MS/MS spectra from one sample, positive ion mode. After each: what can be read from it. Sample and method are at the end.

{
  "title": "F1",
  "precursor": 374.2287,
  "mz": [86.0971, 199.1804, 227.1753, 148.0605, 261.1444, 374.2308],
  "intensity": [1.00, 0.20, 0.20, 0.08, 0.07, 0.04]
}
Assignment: [M+H]+ of C17H31N3O6; a weak lead is Ile-Ile-Glu, CCC(C)C(N)C(=O)NC(C(=O)NC(CCC(=O)O)C(=O)O)C(C)CC or something close to it. Confidence 0.51. RT = 52 s.
Structure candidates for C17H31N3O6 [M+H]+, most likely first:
  Ile-Ile-Glu, CCC(C)C(N)C(=O)NC(C(=O)NC(CCC(=O)O)C(=O)O)C(C)CC, p=17%
  Leu-Leu-Glu, CC(C)CC(N)C(=O)NC(CC(C)C)C(=O)NC(CCC(=O)O)C(=O)O, p=10%
  Ile-Leu-Glu, CCC(C)C(N)C(=O)NC(CC(C)C)C(=O)NC(CCC(=O)O)C(=O)O, p=7%
  Leu-Ile-Glu, CCC(C)C(NC(=O)C(N)CC(C)C)C(=O)NC(CCC(=O)O)C(=O)O, p=5%
  other, p=61%
Peak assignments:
  m/z 86.0971 C5H12N+
  m/z 148.0605 C5H10NO4+
  m/z 199.1804 C11H23N2O+
  m/z 227.1753 C12H23N2O2+
  m/z 261.1444 C11H21N2O5+
  m/z 374.2308 precursor

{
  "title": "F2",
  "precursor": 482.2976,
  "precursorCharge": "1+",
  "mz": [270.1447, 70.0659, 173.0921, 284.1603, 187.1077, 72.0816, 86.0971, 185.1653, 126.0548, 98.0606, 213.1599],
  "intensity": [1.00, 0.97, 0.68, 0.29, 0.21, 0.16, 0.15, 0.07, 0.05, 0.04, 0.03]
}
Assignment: Best ion formula, uncertain: C23H40N5O6+. Confidence 0.51. RT = 52 s.
Peak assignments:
  m/z 70.0659 C4H8N+
  m/z 72.0816 C4H10N+
  m/z 86.0971 C5H12N+
  m/z 126.0548 C6H8NO2+
  m/z 173.0921 C7H13N2O3+
  m/z 185.1653 C10H21N2O+
  m/z 187.1077 C8H15N2O3+
  m/z 270.1447 C12H20N3O4+
  m/z 284.1603 C13H22N3O4+

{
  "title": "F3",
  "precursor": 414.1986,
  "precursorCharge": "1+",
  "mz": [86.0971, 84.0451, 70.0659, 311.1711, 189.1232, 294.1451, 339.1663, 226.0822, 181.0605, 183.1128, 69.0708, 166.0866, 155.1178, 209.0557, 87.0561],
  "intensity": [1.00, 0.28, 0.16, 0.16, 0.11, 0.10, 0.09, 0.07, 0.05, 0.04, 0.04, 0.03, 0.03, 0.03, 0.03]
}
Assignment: Best ion formula, uncertain: C17H28N5O7+. Confidence 0.51. RT = 50 s.
Peak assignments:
  m/z 69.0708 C5H9+
  m/z 70.0659 C4H8N+
  m/z 84.0451 C4H6NO+
  m/z 86.0971 C5H12N+
  m/z 181.0605 C8H9N2O3+
  m/z 183.1128 C9H15N2O2+
  m/z 189.1232 C8H17N2O3+
  m/z 226.0822 C9H12N3O4+
  m/z 294.1451 C14H20N3O4+
  m/z 311.1711 C14H23N4O4+
  m/z 339.1663 C15H23N4O5+

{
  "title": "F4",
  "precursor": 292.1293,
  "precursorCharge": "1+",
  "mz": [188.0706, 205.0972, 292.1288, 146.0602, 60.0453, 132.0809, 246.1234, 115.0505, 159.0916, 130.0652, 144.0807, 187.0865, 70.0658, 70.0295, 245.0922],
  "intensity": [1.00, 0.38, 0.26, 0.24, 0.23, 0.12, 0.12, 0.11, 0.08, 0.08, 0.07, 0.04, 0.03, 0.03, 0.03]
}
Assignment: Likely NC(CO)C(=O)NC(Cc1c[nH]c2ccccc12)C(=O)O or a close isomer (C14H17N3O4, [M+H]+). Class: Carboxylic acids and derivatives. Confidence 0.74. RT = 55 s.
Structure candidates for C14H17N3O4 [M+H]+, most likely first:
  NC(CO)C(=O)NC(Cc1c[nH]c2ccccc12)C(=O)O, p=74%
  other, p=26%
Peak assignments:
  m/z 60.0453 C2H6NO+
  m/z 115.0505 C4H7N2O2+
  m/z 130.0652 C9H8N+
  m/z 132.0809 C9H10N+
  m/z 144.0807 C10H10N+
  m/z 146.0602 C9H8NO+
  m/z 159.0916 C10H11N2+
  m/z 188.0706 C11H10NO2+
  m/z 205.0972 C11H13N2O2+
  m/z 246.1234 C13H16N3O2+
  m/z 292.1288 precursor

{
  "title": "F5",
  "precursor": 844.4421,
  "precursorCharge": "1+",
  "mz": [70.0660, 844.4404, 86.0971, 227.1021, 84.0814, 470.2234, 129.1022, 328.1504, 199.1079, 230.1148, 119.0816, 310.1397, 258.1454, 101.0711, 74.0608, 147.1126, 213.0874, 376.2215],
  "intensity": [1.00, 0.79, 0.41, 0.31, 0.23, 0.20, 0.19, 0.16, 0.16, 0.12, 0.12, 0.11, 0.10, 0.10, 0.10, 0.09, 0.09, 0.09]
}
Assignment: Fragments with one fitting formula: 147.1126 C6H15N2O2+, 129.1022 C6H13N2O+, 119.0816 C4H11N2O2+, 101.0711 C4H9N2O+, 86.0971 C5H12N+, 84.0814 C5H10N+, 74.0608 C3H8NO+. RT = 56 s

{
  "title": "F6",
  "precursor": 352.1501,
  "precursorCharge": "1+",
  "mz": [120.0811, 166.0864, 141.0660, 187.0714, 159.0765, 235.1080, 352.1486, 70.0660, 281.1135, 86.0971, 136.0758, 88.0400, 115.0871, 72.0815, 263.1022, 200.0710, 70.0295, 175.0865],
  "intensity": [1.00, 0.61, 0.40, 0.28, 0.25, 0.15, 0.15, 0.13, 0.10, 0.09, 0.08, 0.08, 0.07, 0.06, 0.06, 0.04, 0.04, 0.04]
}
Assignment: [M+H]+ of C16H21N3O6; a weak lead is Ala-Asp-Phe, CC(N)C(=O)NC(CC(=O)O)C(=O)NC(Cc1ccccc1)C(=O)O or something close to it. Confidence 0.66. RT = 53 s.
Structure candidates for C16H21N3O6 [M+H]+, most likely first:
  Ala-Asp-Phe, CC(N)C(=O)NC(CC(=O)O)C(=O)NC(Cc1ccccc1)C(=O)O, p=66%
  other, p=34%
Peak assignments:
  m/z 70.0295 C3H4NO+
  m/z 70.0660 C4H8N+
  m/z 72.0815 C4H10N+
  m/z 86.0971 C5H12N+
  m/z 88.0400 C3H6NO2+
  m/z 115.0871 C5H11N2O+
  m/z 120.0811 C8H10N+
  m/z 136.0758 C8H10NO+
  m/z 141.0660 C6H9N2O2+
  m/z 159.0765 C6H11N2O3+
  m/z 166.0864 C9H12NO2+
  m/z 187.0714 C7H11N2O4+
  m/z 200.0710 C12H10NO2+
  m/z 235.1080 C12H15N2O3+
  m/z 263.1022 C13H15N2O4+
  m/z 281.1135 C13H17N2O5+
  m/z 352.1486 precursor

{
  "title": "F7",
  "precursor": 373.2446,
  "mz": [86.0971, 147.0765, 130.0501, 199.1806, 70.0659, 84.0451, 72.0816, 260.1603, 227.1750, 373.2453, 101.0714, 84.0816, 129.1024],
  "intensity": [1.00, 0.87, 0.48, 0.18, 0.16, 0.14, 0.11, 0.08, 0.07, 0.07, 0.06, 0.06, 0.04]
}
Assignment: [M+H]+ of C17H32N4O5; a weak lead is Ile-Ile-Gln, CCC(C)C(N)C(=O)NC(C(=O)NC(CCC(N)=O)C(=O)O)C(C)CC or something close to it. Confidence 0.52. RT = 50 s.
Structure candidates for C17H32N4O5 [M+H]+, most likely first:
  Leu-Leu-Gln, CC(C)CC(N)C(=O)NC(CC(C)C)C(=O)NC(CCC(N)=O)C(=O)O, p=12%
  Ile-Ile-Gln, CCC(C)C(N)C(=O)NC(C(=O)NC(CCC(N)=O)C(=O)O)C(C)CC, p=9%
  Leu-Ile-Gln, CCC(C)C(NC(=O)C(N)CC(C)C)C(=O)NC(CCC(N)=O)C(=O)O, p=8%
  Ile-Leu-Gln, CCC(C)C(N)C(=O)NC(CC(C)C)C(=O)NC(CCC(N)=O)C(=O)O, p=7%
  other, p=64%
Peak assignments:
  m/z 70.0659 C4H8N+
  m/z 72.0816 C4H10N+
  m/z 84.0451 C4H6NO+
  m/z 84.0816 C5H10N+
  m/z 86.0971 C5H12N+
  m/z 101.0714 C4H9N2O+
  m/z 130.0501 C5H8NO3+
  m/z 147.0765 C5H11N2O3+
  m/z 199.1806 C11H23N2O+
  m/z 227.1750 C12H23N2O2+
  m/z 260.1603 C11H22N3O4+
  m/z 373.2453 precursor

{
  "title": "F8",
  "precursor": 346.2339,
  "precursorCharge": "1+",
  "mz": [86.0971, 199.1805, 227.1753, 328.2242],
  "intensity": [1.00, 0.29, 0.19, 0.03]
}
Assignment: [M+H]+ of C16H31N3O5; a weak lead is Leu-Leu-Thr, CC(C)CC(N)C(=O)NC(CC(C)C)C(=O)NC(C(=O)O)C(C)O or something close to it. Confidence 0.50. RT = 55 s.
Peak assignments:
  m/z 86.0971 C5H12N+
  m/z 199.1805 C11H23N2O+
  m/z 227.1753 C12H23N2O2+

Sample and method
Organism: Solanum tuberosum
MS platform: Orbitrap
Sample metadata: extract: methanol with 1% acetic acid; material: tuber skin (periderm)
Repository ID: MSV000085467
